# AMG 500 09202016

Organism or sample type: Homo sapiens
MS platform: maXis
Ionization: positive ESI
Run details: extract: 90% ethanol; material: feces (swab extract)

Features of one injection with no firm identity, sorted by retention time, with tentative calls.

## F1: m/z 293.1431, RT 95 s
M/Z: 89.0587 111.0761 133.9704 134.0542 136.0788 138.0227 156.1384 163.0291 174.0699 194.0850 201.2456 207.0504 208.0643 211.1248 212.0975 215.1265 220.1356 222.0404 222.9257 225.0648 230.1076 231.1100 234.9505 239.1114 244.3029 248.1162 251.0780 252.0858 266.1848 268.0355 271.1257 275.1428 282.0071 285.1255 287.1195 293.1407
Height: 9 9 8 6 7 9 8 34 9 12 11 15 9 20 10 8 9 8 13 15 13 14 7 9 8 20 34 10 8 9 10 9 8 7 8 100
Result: Precursor loses 3 H2O to 239.1114. Small ions: 89.0587 C4H9O2+. No formula scored well. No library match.

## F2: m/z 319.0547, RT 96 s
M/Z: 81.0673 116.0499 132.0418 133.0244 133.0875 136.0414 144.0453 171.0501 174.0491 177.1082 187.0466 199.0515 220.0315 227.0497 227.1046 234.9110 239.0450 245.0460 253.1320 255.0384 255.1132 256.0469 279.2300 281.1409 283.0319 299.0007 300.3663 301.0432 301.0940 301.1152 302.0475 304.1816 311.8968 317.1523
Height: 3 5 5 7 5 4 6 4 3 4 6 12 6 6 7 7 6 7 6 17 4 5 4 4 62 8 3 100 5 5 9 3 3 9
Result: Precursor loses H2O to 301.0432, CH2O2 + H2O to 255.0384. Candidate ion formulas, none certain: C15H12FN2O3S+ (score 0.80, explains 60%). The first would be C15H11FN2O3S as [M+H]+. Assuming C15H12FN2O3S+: main product ions: 301.0432 C15H10FN2O2S+, 283.0319 C15H8FN2OS+, 255.0384 C14H8FN2S+, 239.0450 C13H7N2O3+, 227.0497 C14H8FO2+, 199.0515 C8H8FN2O3+, 144.0453 C6H7FNO2+. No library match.

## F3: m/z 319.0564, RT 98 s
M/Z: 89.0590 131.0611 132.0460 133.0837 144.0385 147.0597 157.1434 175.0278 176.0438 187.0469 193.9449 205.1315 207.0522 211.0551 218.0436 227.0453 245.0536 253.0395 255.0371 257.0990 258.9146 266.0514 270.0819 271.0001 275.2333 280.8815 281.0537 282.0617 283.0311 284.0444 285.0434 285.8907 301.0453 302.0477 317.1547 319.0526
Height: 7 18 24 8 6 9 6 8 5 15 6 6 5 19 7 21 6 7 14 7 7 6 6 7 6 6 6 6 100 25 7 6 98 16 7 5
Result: Precursor loses H2O to 301.0453. Small ions: 89.0590 C4H9O2+. No formula scored well. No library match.
